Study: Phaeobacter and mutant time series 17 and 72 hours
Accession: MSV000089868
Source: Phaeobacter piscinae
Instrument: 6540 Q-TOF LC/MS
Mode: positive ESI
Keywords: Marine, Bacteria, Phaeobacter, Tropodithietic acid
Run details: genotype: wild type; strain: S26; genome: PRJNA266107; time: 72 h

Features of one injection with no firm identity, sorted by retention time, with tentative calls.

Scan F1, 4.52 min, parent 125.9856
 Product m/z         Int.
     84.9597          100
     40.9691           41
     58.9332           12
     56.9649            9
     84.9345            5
Likely inorganic or metal-containing ion.

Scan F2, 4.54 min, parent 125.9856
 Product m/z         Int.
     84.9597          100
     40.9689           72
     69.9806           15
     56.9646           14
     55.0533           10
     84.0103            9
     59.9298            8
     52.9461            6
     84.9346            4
Likely inorganic or metal-containing ion.

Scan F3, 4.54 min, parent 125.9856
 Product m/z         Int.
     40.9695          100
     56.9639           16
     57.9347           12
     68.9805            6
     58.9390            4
Likely inorganic or metal-containing ion.

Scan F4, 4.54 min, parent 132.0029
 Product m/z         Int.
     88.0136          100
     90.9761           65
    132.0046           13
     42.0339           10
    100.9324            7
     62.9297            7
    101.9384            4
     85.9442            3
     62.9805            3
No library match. Formula: undetermined. Mass differences fit CO2 to 88.0136.

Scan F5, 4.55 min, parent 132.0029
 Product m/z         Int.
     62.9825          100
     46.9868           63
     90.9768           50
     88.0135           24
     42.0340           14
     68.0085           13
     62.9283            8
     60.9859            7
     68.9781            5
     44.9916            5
Likely inorganic or metal-containing ion.

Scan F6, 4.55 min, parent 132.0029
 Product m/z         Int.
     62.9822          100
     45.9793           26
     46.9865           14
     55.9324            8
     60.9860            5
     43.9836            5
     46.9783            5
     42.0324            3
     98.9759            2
Likely inorganic or metal-containing ion.

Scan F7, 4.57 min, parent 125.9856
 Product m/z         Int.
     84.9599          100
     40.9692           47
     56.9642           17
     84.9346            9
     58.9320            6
Likely inorganic or metal-containing ion.

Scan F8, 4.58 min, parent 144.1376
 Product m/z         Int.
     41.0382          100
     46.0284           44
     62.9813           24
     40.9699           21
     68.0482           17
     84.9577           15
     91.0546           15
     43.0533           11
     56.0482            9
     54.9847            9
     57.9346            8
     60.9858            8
Likely formula C8H17NO ([M+H]+, ion C8H18NO+). A better scan would help confirm this.
Peak formulas, by exact mass: 41.0382 = C3H5+; 43.0533 = C3H7+; 46.0284 = CH4NO+

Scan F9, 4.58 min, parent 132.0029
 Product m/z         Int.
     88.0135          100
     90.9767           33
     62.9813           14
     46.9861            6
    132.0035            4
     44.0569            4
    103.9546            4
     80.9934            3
Likely inorganic or metal-containing ion. A better scan would help confirm this.

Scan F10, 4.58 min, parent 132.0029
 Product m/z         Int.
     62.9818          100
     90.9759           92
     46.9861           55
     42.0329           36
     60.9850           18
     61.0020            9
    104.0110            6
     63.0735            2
Likely inorganic or metal-containing ion.

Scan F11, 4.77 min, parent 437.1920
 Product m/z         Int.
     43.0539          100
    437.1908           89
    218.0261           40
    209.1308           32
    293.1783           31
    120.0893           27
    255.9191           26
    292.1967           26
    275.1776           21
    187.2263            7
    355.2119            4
Ion formula probably C24H30NaO6+. A better scan would help confirm this.
Peak formulas, by exact mass: 43.0539 = C3H7+; 437.1908 = precursor
Ranked candidates for C24H30O6 [M+Na]+: CCc1ccc(C2OC3COC(c4ccc(CC)cc4)OC3C(C(O)CO)O2)cc1, p=0.17; Dimethyldibenzylidene sorbitol, Cc1ccc(C2OC3COC(c4ccc(C)c(C)c4)OC3C(C(O)CO)O2)cc1C, p=0.03; not listed, p=0.80

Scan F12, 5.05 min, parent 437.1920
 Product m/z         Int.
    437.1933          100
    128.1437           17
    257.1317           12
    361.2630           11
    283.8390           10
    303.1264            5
Ion formula probably C24H30NaO6+. A better scan would help confirm this.

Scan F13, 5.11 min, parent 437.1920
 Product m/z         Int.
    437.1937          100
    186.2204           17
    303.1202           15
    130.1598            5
Ion formula probably C24H30NaO6+. A better scan would help confirm this.

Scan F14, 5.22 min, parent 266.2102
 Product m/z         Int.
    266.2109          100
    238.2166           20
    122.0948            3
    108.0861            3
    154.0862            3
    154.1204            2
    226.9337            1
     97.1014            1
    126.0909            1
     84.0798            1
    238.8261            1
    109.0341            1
Ion formula probably C16H28NO2+.
Peak formulas, by exact mass: 97.1014 = C7H13+; 126.0909 = C7H12NO+; 154.0862 = C8H12NO2+; 238.2166 = C15H28NO+; 266.2109 = precursor
Ranked candidates for C16H29NO3 [M+H-H2O]+: CC(C)CN(CC(C)C)C(=O)C1CCCCC1C(=O)O, p=0.20; not listed, p=0.80

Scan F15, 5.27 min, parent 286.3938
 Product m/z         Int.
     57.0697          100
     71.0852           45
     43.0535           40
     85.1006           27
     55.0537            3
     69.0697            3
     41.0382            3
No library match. Formula: undetermined. Low-mass fragments fit 85.1006 C6H13+, 71.0852 C5H11+, 57.0697 C4H9+, 43.0535 C3H7+.
